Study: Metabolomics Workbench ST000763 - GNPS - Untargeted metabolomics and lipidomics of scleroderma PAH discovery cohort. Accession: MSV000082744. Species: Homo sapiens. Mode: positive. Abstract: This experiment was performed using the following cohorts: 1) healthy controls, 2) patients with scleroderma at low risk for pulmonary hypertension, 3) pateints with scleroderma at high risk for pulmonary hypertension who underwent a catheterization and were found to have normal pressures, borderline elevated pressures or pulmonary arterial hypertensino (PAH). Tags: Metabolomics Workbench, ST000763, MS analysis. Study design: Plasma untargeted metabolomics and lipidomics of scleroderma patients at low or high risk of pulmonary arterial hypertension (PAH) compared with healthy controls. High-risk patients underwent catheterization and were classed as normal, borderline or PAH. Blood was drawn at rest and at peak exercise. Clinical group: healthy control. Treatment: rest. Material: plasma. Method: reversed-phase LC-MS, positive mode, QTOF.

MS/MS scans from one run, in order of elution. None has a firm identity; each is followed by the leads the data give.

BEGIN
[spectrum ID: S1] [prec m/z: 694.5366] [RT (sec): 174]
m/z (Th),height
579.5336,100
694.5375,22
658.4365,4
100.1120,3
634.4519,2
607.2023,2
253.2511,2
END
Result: Tentative composition C37H77NO8P+. This scan alone may not settle the call.

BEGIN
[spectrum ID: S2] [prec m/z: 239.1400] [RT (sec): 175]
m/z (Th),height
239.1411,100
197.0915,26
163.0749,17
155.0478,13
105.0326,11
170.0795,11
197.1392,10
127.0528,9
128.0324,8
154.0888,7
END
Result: No confident formula. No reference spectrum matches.

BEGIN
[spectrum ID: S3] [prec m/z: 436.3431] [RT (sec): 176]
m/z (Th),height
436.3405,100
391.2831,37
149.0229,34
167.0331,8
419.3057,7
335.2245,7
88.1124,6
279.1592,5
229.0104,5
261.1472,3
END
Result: Likely formula C26H42O4 ([M+NH4]+, ion C26H46NO4+). Class: Benzene and substituted derivatives. Confidence 0.89.
Fragment ions: 149.0229: C8H5O3+; 167.0331: C8H7O4+; 279.1592: C16H23O4+ (loss of C10H23N); 391.2831: C24H39O4+ (loss of C2H7N); 436.3405: C26H46NO4+ (precursor)

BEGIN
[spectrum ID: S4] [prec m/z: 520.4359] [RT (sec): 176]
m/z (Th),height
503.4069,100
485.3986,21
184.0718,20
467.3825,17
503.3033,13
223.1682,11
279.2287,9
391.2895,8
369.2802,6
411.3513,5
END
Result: Precursor loses H2O + NH3 to 485.3986. Ranked ion formulas (unconfirmed): C32H58NO4+ (score 0.95, explains 57%). Assuming C32H58NO4+: main product ions: 503.4069 C32H55O4+, 485.3986 C32H53O3+, 223.1682 C14H23O2+. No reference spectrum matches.

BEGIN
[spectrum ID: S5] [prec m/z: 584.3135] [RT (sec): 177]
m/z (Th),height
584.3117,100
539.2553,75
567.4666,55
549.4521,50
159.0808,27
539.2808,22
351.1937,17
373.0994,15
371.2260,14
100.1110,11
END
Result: Precursor loses C2H7N to 539.2553. By mass alone: 100.1110 C6H14N+. No confident formula. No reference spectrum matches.

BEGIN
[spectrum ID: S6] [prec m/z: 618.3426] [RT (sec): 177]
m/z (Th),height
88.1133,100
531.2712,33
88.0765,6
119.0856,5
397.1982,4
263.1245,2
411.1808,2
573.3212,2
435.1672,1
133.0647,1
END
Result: By mass alone: 119.0856 C9H11+, 88.1133 C5H14N+, 88.0765 C4H10NO+. Ranked ion formulas (unconfirmed): C37H48NO7+ (score 0.19, explains 92%). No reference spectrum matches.

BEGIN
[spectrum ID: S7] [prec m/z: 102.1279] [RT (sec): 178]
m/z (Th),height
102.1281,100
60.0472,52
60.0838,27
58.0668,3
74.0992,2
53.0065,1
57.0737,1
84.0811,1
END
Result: Tentative composition C6H16N+.

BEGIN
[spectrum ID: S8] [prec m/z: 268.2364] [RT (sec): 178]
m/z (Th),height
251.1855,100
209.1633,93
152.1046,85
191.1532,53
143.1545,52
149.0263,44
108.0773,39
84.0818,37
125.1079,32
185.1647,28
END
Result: Precursor loses C3H9N to 209.1633. By mass alone: 143.1545 C8H19N2+. No confident formula. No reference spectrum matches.

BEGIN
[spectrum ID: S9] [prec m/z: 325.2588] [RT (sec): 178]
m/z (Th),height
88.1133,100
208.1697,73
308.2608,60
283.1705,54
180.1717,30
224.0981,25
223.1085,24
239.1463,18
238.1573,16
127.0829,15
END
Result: By mass alone: 88.1133 C5H14N+. No confident formula. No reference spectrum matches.

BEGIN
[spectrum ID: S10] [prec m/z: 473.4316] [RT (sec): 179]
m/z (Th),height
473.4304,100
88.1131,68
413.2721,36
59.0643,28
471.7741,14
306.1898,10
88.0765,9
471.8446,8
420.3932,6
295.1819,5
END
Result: By mass alone: 88.1131 C5H14N+, 88.0765 C4H10NO+. No confident formula. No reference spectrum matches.

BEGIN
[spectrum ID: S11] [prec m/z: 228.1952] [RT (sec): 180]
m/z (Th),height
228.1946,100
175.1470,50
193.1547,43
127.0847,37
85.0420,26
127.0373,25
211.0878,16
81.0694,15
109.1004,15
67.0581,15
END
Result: Ion formula C13H26NO2+; adduct and structure open.

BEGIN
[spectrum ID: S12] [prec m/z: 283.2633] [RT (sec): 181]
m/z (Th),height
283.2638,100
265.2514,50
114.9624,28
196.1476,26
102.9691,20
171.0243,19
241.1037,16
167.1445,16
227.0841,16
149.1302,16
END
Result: Ion formula C18H35O2+; adduct and structure open. Possibly formed in the source.

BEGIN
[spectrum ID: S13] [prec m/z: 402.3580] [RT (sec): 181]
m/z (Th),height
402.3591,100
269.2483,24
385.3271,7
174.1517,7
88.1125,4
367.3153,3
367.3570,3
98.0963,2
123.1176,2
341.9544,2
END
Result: Tentative composition C23H48NO4+. This scan alone may not settle the call. Confidence 0.74.
Fragment ions: 88.1125: C5H14N+; 98.0963: C6H12N+; 123.1176: C9H15+; 269.2483: C17H33O2+ (loss of C6H15NO2); 402.3591: C23H48NO4+ (precursor)

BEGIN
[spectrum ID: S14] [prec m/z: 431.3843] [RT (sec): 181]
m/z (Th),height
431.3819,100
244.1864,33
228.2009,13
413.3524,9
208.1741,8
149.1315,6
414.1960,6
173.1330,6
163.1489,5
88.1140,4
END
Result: By mass alone: 173.1330 C13H17+, 163.1489 C12H19+. No confident formula. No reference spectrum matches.

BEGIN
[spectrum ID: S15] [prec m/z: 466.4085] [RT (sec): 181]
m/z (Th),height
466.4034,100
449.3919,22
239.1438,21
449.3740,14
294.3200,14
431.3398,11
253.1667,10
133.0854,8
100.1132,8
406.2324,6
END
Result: By mass alone: 100.1132 C6H14N+. No confident formula. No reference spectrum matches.

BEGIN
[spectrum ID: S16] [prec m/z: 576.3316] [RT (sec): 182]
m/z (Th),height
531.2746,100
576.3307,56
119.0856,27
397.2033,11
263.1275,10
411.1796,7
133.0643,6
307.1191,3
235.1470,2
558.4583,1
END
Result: Precursor loses C2H7N to 531.2746. By mass alone: 119.0856 C9H11+. Ranked ion formulas (unconfirmed): C35H46NO6+ (score 0.20, explains 90%). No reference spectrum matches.

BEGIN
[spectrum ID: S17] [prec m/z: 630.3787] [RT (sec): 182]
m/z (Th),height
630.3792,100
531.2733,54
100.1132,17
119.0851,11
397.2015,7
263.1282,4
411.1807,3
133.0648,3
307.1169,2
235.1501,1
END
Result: By mass alone: 119.0851 C9H11+, 100.1132 C6H14N+. Ranked ion formulas (unconfirmed): C39H52NO6+ (score 0.25, explains 89%). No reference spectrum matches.

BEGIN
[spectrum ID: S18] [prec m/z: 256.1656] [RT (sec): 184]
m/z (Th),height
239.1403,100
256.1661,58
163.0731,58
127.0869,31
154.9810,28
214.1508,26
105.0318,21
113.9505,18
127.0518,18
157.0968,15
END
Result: Precursor loses NH3 to 239.1403. Ranked ion formulas (unconfirmed): C12H22N3O3+ (score 0.78, explains 40%). If right, neutral C12H21N3O3, [M+H]+. Assuming C12H22N3O3+: main product ions: 239.1403 C12H19N2O3+, 157.0968 C7H13N2O2+, 127.0869 C6H11N2O+. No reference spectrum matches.

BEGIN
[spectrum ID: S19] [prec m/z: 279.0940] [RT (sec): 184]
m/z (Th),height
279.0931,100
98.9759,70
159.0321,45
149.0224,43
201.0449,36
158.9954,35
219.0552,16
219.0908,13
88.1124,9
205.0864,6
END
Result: Ion formula C18H16OP+; adduct and structure open. Much of the strong signal is not assigned to this ion.

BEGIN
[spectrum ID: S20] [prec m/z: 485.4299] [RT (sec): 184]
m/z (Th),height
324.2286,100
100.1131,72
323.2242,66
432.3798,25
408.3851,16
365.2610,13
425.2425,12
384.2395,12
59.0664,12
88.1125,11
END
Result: Tentative composition C28H57N2O4+. This scan alone may not settle the call.

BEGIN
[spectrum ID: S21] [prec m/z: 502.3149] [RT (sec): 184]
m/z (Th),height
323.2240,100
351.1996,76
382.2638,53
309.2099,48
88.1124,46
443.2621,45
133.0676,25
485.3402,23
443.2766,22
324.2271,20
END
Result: By mass alone: 88.1124 C5H14N+. No confident formula. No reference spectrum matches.

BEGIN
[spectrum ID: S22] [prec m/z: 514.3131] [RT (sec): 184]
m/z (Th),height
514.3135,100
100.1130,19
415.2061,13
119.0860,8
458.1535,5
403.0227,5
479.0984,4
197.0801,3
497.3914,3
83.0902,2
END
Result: By mass alone: 119.0860 C9H11+, 100.1130 C6H14N+. No confident formula. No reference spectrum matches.

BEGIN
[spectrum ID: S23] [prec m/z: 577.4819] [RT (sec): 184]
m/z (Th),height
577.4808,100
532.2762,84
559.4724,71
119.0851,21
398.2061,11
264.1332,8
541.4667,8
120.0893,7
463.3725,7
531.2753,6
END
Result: Tentative composition C36H65O5+. This scan alone may not settle the call.

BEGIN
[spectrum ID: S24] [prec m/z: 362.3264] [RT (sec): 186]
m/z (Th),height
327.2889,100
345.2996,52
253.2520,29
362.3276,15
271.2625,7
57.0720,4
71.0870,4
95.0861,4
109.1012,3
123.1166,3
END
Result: Probably MG 17:0, C20H40O4, as [M+NH4]+. Confidence 0.83.
Fragment ions: 253.2520: C17H33O+ (loss of C3H11NO3); 271.2625: C17H35O2+ (loss of C3H9NO2); 327.2889: C20H39O3+ (loss of H2O + NH3); 345.2996: C20H41O4+ (loss of NH3); 362.3276: C20H44NO4+ (precursor)

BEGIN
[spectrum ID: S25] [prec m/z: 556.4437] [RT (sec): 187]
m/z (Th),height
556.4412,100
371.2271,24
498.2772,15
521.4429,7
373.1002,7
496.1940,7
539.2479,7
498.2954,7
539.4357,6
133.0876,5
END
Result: Tentative composition C28H62NO9+.

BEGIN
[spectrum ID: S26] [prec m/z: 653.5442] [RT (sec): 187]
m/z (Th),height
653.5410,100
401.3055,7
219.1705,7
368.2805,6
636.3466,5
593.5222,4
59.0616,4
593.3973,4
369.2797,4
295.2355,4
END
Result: Precursor loses C2H4O2 to 593.5222. By mass alone: 59.0616 C2H7N2+. No confident formula. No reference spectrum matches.

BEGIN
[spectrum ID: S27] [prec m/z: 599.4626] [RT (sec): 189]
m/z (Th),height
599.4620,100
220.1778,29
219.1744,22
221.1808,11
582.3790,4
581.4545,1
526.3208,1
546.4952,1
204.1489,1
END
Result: Tentative composition C36H64NaO5+. Another ion of the same compound would help confirm this.

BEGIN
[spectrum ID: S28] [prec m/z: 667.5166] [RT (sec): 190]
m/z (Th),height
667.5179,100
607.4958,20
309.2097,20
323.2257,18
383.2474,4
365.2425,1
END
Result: Precursor loses C2H4O2 to 607.4958. Ranked ion formulas (unconfirmed): C38H72N2O5P+ (score 0.09, explains 100%). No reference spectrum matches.

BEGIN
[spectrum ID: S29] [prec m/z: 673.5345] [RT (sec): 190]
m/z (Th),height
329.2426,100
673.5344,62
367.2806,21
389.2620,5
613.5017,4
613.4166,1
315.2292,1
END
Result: Ranked ion formulas (unconfirmed): C37H73N2O8+ (score 0.19, explains 95%). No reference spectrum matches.

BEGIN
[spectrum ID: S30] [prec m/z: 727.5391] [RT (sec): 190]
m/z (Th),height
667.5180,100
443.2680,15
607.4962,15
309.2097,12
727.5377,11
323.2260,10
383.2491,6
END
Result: Precursor loses C2H4O2 to 667.5180. Ranked ion formulas (unconfirmed): C40H76N2O7P+ (score 0.17, explains 100%). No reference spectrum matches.

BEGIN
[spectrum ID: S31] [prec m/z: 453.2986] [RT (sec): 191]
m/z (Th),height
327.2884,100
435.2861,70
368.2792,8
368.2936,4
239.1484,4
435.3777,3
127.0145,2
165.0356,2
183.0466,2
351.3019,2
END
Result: Likely formula C22H45O7P ([M+H]+, ion C22H46O7P+). Confidence 0.82.
Fragment ions: 327.2884: C20H39O3+ (loss of C2H7O4P); 435.2861: C22H44O6P+ (loss of H2O)
Ranked candidates for C22H45O7P [M+H]+: CCCCCCCCCCCCCCCCC(=O)OCC(O)COP(=O)(OC)OC (in silico), p=0.15; not listed, p=0.85

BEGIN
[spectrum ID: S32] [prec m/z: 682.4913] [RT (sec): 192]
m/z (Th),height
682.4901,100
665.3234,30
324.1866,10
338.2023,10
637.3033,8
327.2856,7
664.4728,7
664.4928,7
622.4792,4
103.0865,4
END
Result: By mass alone: 103.0865 C4H11N2O+. No confident formula. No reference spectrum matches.

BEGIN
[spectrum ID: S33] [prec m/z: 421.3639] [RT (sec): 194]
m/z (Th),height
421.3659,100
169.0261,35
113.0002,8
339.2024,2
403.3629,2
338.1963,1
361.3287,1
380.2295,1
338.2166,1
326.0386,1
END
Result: Ion formula C25H50NaO3+; adduct and structure open. Another ion of the same compound would help confirm this.

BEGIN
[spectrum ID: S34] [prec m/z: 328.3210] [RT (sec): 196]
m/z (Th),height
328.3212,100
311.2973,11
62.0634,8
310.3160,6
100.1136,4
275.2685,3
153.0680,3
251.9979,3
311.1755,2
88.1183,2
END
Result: Ion formula C20H42NO2+; adduct and structure open.
